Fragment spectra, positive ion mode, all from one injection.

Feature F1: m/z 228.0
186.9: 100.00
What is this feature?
Likely inorganic or metal-containing ion. RT 76.2 min. Energy setting: 35.

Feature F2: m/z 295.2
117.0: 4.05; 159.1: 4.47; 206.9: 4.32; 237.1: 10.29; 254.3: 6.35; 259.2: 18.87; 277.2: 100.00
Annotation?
Ion formula probably C18H31O3+. Another ion of the same compound would help confirm this. RT 68.8 min. Energy setting: 35.

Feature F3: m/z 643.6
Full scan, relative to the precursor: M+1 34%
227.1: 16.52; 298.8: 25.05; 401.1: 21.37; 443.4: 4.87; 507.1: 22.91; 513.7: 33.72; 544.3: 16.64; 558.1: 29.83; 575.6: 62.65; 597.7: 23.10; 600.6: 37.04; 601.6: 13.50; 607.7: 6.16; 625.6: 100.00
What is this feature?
Likely inorganic or metal-containing ion. RT 97.2 min. Energy setting: 35.

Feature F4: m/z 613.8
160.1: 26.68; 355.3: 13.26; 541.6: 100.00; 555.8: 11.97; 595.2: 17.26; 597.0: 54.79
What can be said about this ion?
Likely inorganic or metal-containing ion. The spectrum may be mixed. RT 61.7 min. Energy setting: 35.

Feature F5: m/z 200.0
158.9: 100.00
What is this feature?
Likely inorganic or metal-containing ion. The spectrum may be mixed. RT 70.5 min. Energy setting: 35.

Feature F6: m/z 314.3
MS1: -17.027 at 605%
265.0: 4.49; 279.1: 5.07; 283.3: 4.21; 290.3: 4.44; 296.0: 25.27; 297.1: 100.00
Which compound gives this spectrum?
Ion formula probably C18H36NO3+. Another ion of the same compound would help confirm this. RT 90.5 min. Energy setting: 35.

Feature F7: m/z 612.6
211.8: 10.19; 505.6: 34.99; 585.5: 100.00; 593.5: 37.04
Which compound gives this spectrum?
Likely inorganic or metal-containing ion. RT 69.5 min. Energy setting: 35.

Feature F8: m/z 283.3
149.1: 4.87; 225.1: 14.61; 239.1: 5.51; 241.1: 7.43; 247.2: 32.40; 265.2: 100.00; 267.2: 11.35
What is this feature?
Ion formula probably C18H35O2+. RT 82.7 min. Energy setting: 35.

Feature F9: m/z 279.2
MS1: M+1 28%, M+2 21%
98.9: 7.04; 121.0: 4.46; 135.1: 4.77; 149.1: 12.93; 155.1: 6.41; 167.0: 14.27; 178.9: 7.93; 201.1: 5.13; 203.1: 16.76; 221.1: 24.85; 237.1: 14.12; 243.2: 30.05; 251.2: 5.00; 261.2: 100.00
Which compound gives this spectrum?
Ion formula probably C18H31O2+. Another ion of the same compound would help confirm this. RT 90.8 min. Energy setting: 35.

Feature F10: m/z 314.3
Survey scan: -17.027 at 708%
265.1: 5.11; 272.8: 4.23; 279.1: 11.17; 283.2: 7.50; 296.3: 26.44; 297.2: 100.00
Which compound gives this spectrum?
Ion formula probably C18H36NO3+. Another ion of the same compound would help confirm this. RT 91.0 min. Energy setting: 35.

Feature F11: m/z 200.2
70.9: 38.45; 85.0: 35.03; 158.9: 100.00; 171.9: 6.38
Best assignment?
Ion formula probably C13H30N+. RT 64.3 min. Energy setting: 35.

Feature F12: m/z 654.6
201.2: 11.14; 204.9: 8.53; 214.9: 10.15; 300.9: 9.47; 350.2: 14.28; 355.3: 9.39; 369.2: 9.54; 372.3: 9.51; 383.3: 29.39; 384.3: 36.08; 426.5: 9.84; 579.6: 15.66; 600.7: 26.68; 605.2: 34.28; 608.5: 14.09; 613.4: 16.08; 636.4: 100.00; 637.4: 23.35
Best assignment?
Ion formula probably C39H76NO6+. The spectrum may be mixed. RT 102.1 min. Energy setting: 35.

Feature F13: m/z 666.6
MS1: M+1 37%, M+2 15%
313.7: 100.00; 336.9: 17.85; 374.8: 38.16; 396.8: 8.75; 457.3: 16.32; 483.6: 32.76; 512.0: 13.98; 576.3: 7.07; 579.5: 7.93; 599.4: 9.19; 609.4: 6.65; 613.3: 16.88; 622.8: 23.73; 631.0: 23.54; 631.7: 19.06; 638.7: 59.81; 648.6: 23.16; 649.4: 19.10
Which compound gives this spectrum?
Likely inorganic or metal-containing ion. RT 92.4 min. Energy setting: 35.

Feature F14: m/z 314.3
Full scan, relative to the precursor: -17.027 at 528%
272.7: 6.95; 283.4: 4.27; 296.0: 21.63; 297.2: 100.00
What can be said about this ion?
Ion formula probably C18H36NO3+. Another ion of the same compound would help confirm this. RT 92.6 min. Energy setting: 35.

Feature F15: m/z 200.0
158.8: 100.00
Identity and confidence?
Likely inorganic or metal-containing ion. The spectrum may be mixed. RT 67.5 min. Energy setting: 35.

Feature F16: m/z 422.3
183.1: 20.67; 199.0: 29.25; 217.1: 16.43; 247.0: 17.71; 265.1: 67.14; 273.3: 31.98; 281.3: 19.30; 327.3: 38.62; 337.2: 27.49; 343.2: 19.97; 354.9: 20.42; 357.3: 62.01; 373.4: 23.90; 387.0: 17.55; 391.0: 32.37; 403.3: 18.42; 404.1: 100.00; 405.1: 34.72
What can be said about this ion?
Ion formula probably C23H36NO6+. May be an in-source fragment. The spectrum may be mixed. RT 86.8 min. Energy setting: 35.

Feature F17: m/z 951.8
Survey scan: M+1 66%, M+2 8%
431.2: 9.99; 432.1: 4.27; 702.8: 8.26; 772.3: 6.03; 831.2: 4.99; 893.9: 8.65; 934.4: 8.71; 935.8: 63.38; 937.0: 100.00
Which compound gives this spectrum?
Ion formula probably C62H111O6+. A better scan would help confirm this. RT 101.7 min. Energy setting: 35.

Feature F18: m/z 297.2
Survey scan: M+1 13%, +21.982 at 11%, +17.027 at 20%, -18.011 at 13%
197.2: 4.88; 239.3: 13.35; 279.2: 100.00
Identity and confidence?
Ion formula probably C18H33O3+. A better scan would help confirm this. RT 95.4 min. Energy setting: 35.

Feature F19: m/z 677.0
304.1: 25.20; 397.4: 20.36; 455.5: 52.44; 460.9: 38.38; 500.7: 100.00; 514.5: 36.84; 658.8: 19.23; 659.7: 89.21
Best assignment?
Likely inorganic or metal-containing ion. RT 72.5 min. Energy setting: 35.

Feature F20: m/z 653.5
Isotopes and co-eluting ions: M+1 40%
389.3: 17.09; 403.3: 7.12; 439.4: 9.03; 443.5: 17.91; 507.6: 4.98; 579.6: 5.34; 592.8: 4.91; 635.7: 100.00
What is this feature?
Likely inorganic or metal-containing ion. RT 93.8 min. Energy setting: 35.

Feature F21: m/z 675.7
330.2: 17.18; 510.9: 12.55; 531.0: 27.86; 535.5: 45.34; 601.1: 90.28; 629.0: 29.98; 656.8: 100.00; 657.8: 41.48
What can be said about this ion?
Likely inorganic or metal-containing ion. RT 67.2 min. Energy setting: 35.

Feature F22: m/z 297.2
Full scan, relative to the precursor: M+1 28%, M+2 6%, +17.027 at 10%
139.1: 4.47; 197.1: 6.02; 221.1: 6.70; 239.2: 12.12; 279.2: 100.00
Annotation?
Ion formula probably C18H33O3+. A better scan would help confirm this. RT 96.3 min. Energy setting: 35.

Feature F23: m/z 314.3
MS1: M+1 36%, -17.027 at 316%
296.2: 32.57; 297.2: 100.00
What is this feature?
Ion formula probably C18H36NO3+. Another ion of the same compound would help confirm this. RT 87.4 min. Energy setting: 35.

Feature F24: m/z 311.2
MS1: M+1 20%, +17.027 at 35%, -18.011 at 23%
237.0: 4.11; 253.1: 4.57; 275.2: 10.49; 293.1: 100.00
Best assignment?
The ion is C18H31O4+. A better scan would help confirm this. RT 75.4 min. Energy setting: 35.

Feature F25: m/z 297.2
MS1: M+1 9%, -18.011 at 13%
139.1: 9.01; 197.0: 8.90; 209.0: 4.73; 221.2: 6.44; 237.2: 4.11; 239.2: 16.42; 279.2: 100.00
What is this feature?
Ion formula probably C18H33O3+. A better scan would help confirm this. RT 97.1 min. Energy setting: 35.

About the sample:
Acquired on: LTQ-FT (Thermo Fisher Scientific)
This injection: a blank or control run
Data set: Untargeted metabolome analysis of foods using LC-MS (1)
